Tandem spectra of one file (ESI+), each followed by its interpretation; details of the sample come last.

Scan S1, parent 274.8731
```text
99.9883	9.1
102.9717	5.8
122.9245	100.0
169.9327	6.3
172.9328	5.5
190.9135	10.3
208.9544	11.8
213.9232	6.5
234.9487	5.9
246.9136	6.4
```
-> Likely inorganic or metal-containing ion. Estimated probability 0.65. RT 2.3 min.

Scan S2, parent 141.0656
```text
56.9422	39.3
68.0489	16.7 [C4H6N+ (C2H3NO2 lost)]
81.0445	100.0 [C4H5N2+ (C2H4O2 lost)]
82.0522	87.0
93.0533	30.3
95.0609	75.1 [C5H7N2+ (CH2O2 lost)]
107.0478	23.5
111.0552	20.0 [C5H7N2O+ (CH2O lost)]
121.0475	28.2
123.0552	57.9 [C6H7N2O+ (H2O lost)]
```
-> Ion C6H9N2O2+, likely [M+H]+ of C6H8N2O2; structure open. Estimated probability 0.90. RT 2.3 min.
Ranked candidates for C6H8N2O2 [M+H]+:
imidazole propionate, O=C(O)CCc1c[nH]cn1: 0.07
3-(1H-imidazol-2-yl)propanoic acid, O=C(O)CCc1ncc[nH]1: 0.04
not listed: 0.89

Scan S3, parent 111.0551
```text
68.0500	14.7 [C4H6N+ (HNCO lost)]
68.9822	12.6
69.0446	8.3 [C3H5N2+ (C2H2O lost)]
72.9368	10.3
82.0529	100.0
83.0605	27.0 [C4H7N2+ (CO lost)]
95.0240	24.8 [C4H3N2O+ (CH4 lost)]
95.0607	20.1
99.9494	8.6
111.0560	16.2 [precursor]
```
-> Ion C5H7N2O+, likely [M+H]+ of C5H6N2O; structure open. Estimated probability 0.82. RT 2.3 min.
Ranked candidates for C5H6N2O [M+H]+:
Imidazole-4-acetaldehyde, O=CCc1c[nH]cn1: 0.23
2-imidazol-1-ylacetaldehyde, O=CCn1ccnc1: 0.04
not listed: 0.73

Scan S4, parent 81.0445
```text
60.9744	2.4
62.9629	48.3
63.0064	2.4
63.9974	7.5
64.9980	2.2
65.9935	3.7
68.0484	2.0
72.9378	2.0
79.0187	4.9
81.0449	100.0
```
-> Best ion formula, uncertain: C4H5N2+. May be an in-source fragment. RT 2.4 min.

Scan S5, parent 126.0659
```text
81.0448	100.0 [C4H5N2+ (CH3NO lost)]
82.0525	64.1
108.0559	4.3 [C5H6N3+ (H2O lost)]
109.0637	11.4 [C5H7N3+•]
```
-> Tentatively (NE)-N-[2-(1H-imidazol-5-yl)ethylidene]hydroxylamine, ON=CCc1cnc[nH]1 (C5H7N3O, [M+H]+). Estimated probability 0.56. RT 2.5 min.
Ranked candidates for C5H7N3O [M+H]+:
(NE)-N-[2-(1H-imidazol-5-yl)ethylidene]hydroxylamine, ON=CCc1cnc[nH]1: 0.56
not listed: 0.44

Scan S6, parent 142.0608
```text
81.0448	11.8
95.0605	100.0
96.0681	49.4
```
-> Ion C5H8N3O2+, likely [M+H]+ of C5H7N3O2; structure open. RT 2.6 min.

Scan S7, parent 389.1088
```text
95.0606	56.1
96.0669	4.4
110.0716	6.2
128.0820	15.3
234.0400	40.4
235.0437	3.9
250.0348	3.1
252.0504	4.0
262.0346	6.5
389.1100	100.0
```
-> Likely metal adduct ion. Estimated probability 0.58. RT 2.6 min.

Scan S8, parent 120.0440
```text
65.0387	85.5 [C5H5+ (C2HNO lost)]
66.0419	4.4
72.0808	7.0
78.9848	18.7
92.0496	100.0 [C6H6N+ (CO lost)]
93.0539	4.1
96.9951	7.0
120.0447	18.2 [precursor]
```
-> Ion C7H6NO+, likely [M+H-H2O]+ of C7H7NO2; structure open. A better scan would help confirm this. Estimated probability 0.77. RT 2.7 min.
Ranked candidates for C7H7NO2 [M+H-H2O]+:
2-Aminobenzoic acid, Nc1ccccc1C(=O)O: 0.44
2-Pyridylacetic acid, O=C(O)Cc1ccccn1: 0.04
not listed: 0.52

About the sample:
Source: Pseudomonas putida
Instrument: maXis
Preparation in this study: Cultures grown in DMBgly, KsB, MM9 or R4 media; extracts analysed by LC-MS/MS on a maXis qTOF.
Study design: Paired omics dataset of Pseudomonas, Streptomyces and Nocardia strains grown in different media, with medium controls and blanks. Metabolites were profiled by LC-MS for molecular networking.
This injection: strain: BW11M1; medium: DMBgly
Title: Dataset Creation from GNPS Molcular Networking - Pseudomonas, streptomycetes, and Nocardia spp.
